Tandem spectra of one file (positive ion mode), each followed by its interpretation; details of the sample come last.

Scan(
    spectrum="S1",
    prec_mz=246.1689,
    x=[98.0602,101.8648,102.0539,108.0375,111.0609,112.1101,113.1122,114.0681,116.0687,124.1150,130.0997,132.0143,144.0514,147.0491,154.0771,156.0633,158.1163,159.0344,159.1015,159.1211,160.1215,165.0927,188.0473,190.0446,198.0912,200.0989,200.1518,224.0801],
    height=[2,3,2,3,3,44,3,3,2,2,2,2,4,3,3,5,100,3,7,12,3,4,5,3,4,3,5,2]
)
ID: Best ion formula, uncertain: C12H24NO4+. Estimated probability 0.79. Eluted at 170 s.
Peak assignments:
  159.1015 = C8H15O3+ loss of C4H9NO
  158.1163 = C8H16NO2+ loss of C4H8O2
  112.1101 = C7H14N+

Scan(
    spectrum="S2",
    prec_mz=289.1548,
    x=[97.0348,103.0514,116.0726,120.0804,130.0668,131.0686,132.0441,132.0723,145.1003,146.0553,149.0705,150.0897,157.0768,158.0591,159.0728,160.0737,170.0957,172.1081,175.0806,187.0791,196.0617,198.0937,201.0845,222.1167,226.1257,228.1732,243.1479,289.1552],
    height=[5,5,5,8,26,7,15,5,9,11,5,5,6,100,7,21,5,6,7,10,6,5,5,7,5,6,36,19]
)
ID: C16H21N2O3+; most likely C16H20N2O3 as [M+H]+. No structure assigned. Class: Carboxylic acids and derivatives. Estimated probability 0.82. Eluted at 172 s.
Peak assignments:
  289.1552 = C16H21N2O3+ precursor
  243.1479 = C15H19N2O+ loss of CH2O2
  170.0957 = C12H12N+
  160.0737 = C10H10NO+
  158.0591 = C10H8NO+
  157.0768 = C10H9N2+
  150.0897 = C9H12NO+
  149.0705 = C8H9N2O+
  145.1003 = C11H13+
  132.0441 = C8H6NO+
  120.0804 = C8H10N+
  103.0514 = C3H7N2O2+
Chance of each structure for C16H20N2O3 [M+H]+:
  3-methyl-2-[(1-methylindole-6-carbonyl)amino]pentanoic acid, CCC(C)C(NC(=O)c1ccc2ccn(C)c2c1)C(=O)O, p=10%
  4-methyl-2-[(1-methylindole-6-carbonyl)amino]pentanoic acid, CC(C)CC(NC(=O)c1ccc2ccn(C)c2c1)C(=O)O, p=4%
  4-methyl-2-[(1-methylindole-5-carbonyl)amino]pentanoic acid, CC(C)CC(NC(=O)c1ccc2c(ccn2C)c1)C(=O)O, p=4%
  something else, p=82%

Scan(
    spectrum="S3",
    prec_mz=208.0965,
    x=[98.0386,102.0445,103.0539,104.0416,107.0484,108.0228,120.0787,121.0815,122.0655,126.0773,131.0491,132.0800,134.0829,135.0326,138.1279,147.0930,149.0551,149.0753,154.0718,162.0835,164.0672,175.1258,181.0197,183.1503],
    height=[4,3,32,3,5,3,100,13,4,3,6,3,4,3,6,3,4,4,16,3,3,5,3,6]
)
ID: Likely N-acetylphenylalanine, CC(=O)NC(Cc1ccccc1)C(=O)O (C11H13NO3, [M+H]+). Class: Carboxylic acids and derivatives. A better scan would help confirm this. Estimated probability 0.84. Eluted at 173 s.
Peak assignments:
  131.0491 = C9H7O+ loss of C2H7NO2
  120.0787 = C8H10N+ phenylalanine immonium
  107.0484 = C7H7O+
  103.0539 = C8H7+
Chance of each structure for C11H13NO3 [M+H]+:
  N-acetylphenylalanine, CC(=O)NC(Cc1ccccc1)C(=O)O, p=84%
  something else, p=16%

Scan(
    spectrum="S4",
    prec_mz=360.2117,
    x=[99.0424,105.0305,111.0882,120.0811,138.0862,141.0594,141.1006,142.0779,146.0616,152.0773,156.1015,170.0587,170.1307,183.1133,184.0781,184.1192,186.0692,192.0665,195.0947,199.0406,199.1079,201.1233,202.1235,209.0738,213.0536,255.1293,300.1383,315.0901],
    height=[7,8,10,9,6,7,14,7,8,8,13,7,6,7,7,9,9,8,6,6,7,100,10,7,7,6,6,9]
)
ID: Tentatively Asp-Leu-Ile, CCC(C)C(NC(=O)C(CC(C)C)NC(=O)C(N)CC(=O)O)C(=O)O or a related isomer (C16H29N3O6, [M+H]+). Class: Polypeptides. A better scan would help confirm this. Estimated probability 0.51. Eluted at 175 s.
Peak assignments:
  209.0738 = C6H13N2O6+
  202.1235 = C13H16NO+
  201.1233 = C9H17N2O3+
  199.1079 = C9H15N2O3+
  195.0947 = C6H15N2O5+
  192.0665 = C10H10NO3+
  186.0692 = C3H12N3O6+
  183.1133 = C9H15N2O2+
  170.0587 = C11H8NO+
  156.1015 = C8H14NO2+
  141.1006 = C7H13N2O+
  138.0862 = C3H12N3O3+
  120.0811 = C8H10N+
  105.0305 = C2H5N2O3+
Chance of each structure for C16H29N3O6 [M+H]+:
  Asp-Ile-Ile, CCC(C)C(NC(=O)C(NC(=O)C(N)CC(=O)O)C(C)CC)C(=O)O, p=10%
  Asp-Leu-Ile, CCC(C)C(NC(=O)C(CC(C)C)NC(=O)C(N)CC(=O)O)C(=O)O, p=7%
  Asp-Leu-Leu, CC(C)CC(NC(=O)C(CC(C)C)NC(=O)C(N)CC(=O)O)C(=O)O, p=7%
  Asp-Ile-Leu, CCC(C)C(NC(=O)C(N)CC(=O)O)C(=O)NC(CC(C)C)C(=O)O, p=7%
  something else, p=69%

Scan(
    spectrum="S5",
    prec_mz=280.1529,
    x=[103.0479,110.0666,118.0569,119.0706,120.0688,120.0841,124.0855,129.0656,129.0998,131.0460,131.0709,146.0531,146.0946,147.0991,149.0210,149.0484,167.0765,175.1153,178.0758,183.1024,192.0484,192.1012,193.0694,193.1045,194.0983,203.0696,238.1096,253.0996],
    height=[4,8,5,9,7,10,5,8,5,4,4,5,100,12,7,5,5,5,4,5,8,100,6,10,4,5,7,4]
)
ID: The ion is C15H22NO4+. Class: Carboxylic acids and derivatives. A better scan would help confirm this. Estimated probability 0.95. Eluted at 198 s.
Peak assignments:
  203.0696 = C12H11O3+ loss of C3H11NO
  192.1012 = C11H14NO2+ loss of C4H8O2
  183.1024 = C10H15O3+ loss of C5H7NO
  149.0210 = C8H5O3+
  146.0946 = C10H12N+
  119.0706 = C5H11O3+

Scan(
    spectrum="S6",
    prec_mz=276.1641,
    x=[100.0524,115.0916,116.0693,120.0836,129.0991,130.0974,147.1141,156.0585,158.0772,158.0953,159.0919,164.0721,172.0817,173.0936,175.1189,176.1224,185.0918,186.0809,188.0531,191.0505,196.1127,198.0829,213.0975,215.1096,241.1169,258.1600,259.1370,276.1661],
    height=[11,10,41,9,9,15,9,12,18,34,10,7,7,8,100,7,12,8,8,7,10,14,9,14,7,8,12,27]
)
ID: Mass differences fit NH3 to 259.1370. By mass alone: 116.0693 C5H10NO2+. Eluted at 199 s.

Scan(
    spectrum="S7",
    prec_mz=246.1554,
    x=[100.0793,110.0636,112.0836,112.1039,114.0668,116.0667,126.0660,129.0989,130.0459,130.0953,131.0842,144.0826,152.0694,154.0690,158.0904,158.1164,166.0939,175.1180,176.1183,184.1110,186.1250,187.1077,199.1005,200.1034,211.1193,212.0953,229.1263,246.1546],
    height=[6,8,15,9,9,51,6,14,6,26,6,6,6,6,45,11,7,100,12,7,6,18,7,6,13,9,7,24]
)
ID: Mass differences fit H2O + NH3 to 211.1193. By mass alone: 130.0953 C5H12N3O+. Eluted at 201 s.

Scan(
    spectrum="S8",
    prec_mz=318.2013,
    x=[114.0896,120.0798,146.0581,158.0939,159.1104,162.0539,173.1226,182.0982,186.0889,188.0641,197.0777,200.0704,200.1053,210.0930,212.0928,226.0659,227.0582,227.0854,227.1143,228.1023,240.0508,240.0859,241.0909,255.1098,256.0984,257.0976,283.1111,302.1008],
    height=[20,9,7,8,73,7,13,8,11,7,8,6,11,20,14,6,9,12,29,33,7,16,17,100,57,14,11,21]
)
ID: Best ion formula, uncertain: C14H28N3O5+. A better scan would help confirm this. Much of the strong signal is not assigned to this ion. Eluted at 206 s.

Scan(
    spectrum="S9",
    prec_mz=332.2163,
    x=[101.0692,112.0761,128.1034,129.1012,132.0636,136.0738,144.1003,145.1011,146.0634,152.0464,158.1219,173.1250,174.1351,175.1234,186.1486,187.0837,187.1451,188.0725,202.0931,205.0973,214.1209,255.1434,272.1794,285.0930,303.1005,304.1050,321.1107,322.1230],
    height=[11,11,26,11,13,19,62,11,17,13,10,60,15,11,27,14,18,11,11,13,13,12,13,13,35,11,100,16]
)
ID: Best ion formula, uncertain: C15H30N3O5+. A better scan would help confirm this. Eluted at 208 s.

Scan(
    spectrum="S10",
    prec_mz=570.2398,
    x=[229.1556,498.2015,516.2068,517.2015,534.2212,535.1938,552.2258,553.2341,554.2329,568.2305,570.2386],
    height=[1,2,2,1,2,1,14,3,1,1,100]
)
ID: Mass differences fit H2O to 552.2258, 2 H2O to 534.2212, 3 H2O to 516.2068. Candidate ion formulas, none certain: C29H36N3O9+ (93% of fragment height). Eluted at 212 s.

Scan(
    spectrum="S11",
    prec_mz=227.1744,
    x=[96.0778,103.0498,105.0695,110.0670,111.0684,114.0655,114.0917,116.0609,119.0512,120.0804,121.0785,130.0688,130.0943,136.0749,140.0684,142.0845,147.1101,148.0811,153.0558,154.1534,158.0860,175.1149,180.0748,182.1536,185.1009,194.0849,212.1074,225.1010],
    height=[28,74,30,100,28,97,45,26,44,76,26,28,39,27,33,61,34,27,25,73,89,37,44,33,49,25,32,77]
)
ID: Best ion formula, uncertain: C12H23N2O2+. A better scan would help confirm this. Much of the strong signal is not assigned to this ion. Eluted at 219 s.

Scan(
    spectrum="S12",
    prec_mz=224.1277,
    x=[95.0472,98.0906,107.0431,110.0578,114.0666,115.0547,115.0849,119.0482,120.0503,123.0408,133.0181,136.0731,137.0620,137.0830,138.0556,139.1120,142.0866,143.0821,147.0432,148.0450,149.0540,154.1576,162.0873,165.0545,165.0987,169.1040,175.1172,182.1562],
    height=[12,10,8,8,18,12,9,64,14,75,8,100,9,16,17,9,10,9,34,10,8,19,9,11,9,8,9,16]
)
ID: The ion is C12H18NO3+. Much of the strong signal is not assigned to this ion. Eluted at 222 s.

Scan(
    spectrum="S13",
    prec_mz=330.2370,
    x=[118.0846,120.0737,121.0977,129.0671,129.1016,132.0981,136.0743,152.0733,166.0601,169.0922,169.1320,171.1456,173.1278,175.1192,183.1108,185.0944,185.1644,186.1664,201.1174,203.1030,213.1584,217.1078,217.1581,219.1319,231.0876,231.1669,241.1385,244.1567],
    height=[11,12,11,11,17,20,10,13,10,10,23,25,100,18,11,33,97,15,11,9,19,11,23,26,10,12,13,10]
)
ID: C16H32N3O4+; most likely C16H31N3O4 as [M+H]+. No structure assigned. A better scan would help confirm this. Estimated probability 0.76. Eluted at 222 s.
Peak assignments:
  231.1669 = C11H23N2O3+ loss of C5H9NO
  219.1319 = C9H19N2O4+
  217.1581 = C15H21O+
  213.1584 = C11H21N2O2+
  203.1030 = C8H15N2O4+
  185.1644 = C10H21N2O+
  183.1108 = C9H15N2O2+
  173.1278 = C8H17N2O2+
  169.1320 = C9H17N2O+
  166.0601 = C7H8N3O2+
  136.0743 = C8H10NO+
  129.1016 = C6H13N2O+
  121.0977 = C4H13N2O2+
  118.0846 = C5H12NO2+
Chance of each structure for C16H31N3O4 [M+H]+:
  Val-Val-Ile, CCC(C)C(NC(=O)C(NC(=O)C(N)C(C)C)C(C)C)C(=O)O, p=18%
  Val-Ile-Val, CCC(C)C(NC(=O)C(N)C(C)C)C(=O)NC(C(=O)O)C(C)C, p=6%
  Val-Val-Leu, CC(C)CC(NC(=O)C(NC(=O)C(N)C(C)C)C(C)C)C(=O)O, p=4%
  something else, p=72%

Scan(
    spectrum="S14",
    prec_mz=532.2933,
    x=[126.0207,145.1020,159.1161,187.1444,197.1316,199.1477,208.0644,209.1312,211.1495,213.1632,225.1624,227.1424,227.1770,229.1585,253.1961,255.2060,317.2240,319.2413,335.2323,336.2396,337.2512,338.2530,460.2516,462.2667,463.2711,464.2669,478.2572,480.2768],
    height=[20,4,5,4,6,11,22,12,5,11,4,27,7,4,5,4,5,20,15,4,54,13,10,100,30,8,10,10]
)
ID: C26H46NO8S+; most likely C26H45NO8S as [M+H]+. No structure assigned. Class: Steroids and steroid derivatives. Estimated probability 0.77. Eluted at 226 s.
Peak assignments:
  478.2572 = C26H40NO5S+ loss of 3 H2O
  460.2516 = C26H38NO4S+ loss of H8O4
  336.2396 = C16H34NO6+
  335.2323 = C24H31O+
  317.2240 = C24H29+
  227.1770 = C17H23+
  227.1424 = C16H19O+
  225.1624 = C17H21+
  213.1632 = C16H21+
  209.1312 = C16H17+
  208.0644 = C7H14NO4S+
  199.1477 = C15H19+
  197.1316 = C15H17+
  159.1161 = C12H15+
  126.0207 = C2H8NO3S+

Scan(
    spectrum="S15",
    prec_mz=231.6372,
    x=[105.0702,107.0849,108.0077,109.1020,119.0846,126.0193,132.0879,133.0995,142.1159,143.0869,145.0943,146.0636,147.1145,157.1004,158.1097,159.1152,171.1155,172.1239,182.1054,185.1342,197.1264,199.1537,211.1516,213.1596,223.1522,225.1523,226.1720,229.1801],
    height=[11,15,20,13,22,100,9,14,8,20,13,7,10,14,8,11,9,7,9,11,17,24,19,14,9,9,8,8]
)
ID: Not annotated. Eluted at 236 s.

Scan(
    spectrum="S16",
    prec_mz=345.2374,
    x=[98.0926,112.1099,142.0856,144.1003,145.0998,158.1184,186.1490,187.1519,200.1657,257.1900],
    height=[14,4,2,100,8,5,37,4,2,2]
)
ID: Candidate ion formulas, none certain: C17H33N2O5+ (68% of fragment height). Eluted at 245 s.

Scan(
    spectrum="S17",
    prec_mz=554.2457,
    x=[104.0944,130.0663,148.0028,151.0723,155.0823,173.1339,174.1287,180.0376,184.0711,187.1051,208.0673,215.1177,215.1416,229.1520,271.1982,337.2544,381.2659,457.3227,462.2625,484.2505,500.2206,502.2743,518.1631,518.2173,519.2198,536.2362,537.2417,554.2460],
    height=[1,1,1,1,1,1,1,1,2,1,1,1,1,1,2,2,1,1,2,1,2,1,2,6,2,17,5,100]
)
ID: Best ion formula, uncertain: C29H36N3O8+. A better scan would help confirm this. Estimated probability 0.73. Eluted at 251 s.
Peak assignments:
  554.2460 = C29H36N3O8+ precursor
  536.2362 = C29H34N3O7+ loss of H2O
  500.2206 = C29H30N3O5+ loss of 3 H2O
  337.2544 = C24H33O+
  271.1982 = C14H27N2O3+
  229.1520 = C11H21N2O3+
  215.1416 = C15H19O+
  215.1177 = C13H15N2O+
  187.1051 = C8H15N2O3+
  184.0711 = C7H10N3O3+
  174.1287 = C12H16N+
  155.0823 = C7H11N2O2+
  151.0723 = C4H11N2O4+
  130.0663 = C9H8N+

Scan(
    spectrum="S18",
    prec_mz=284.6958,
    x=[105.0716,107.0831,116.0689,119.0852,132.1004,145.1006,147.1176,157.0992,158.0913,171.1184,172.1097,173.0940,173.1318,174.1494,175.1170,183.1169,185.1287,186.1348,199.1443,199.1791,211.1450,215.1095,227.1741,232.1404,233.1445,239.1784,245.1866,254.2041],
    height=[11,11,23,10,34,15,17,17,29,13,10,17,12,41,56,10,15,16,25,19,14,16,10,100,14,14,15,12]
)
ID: No confident match or formula. Eluted at 259 s.

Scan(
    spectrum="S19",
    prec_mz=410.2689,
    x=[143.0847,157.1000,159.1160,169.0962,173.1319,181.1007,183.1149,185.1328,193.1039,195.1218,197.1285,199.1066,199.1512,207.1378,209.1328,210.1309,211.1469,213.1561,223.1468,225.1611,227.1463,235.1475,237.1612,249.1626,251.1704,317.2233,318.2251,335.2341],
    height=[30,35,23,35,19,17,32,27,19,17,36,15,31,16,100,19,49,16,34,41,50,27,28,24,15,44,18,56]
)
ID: Best ion formula, uncertain: C26H36NO3+. Possibly formed in the source. Estimated probability 0.72. Eluted at 271 s.
Peak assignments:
  335.2341 = C24H31O+ loss of C2H5NO2
  317.2233 = C24H29+ loss of C2H7NO3
  249.1626 = C19H21+
  237.1612 = C18H21+
  235.1475 = C18H19+
  225.1611 = C17H21+
  223.1468 = C17H19+
  211.1469 = C16H19+
  209.1328 = C16H17+
  207.1378 = C13H19O2+
  185.1328 = C14H17+
  183.1149 = C14H15+
  181.1007 = C14H13+
  173.1319 = C13H17+
  159.1160 = C12H15+
  157.1000 = C12H13+
  143.0847 = C11H11+

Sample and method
Source given for the study: animalia
Mass spectrometer: maXis
Preparation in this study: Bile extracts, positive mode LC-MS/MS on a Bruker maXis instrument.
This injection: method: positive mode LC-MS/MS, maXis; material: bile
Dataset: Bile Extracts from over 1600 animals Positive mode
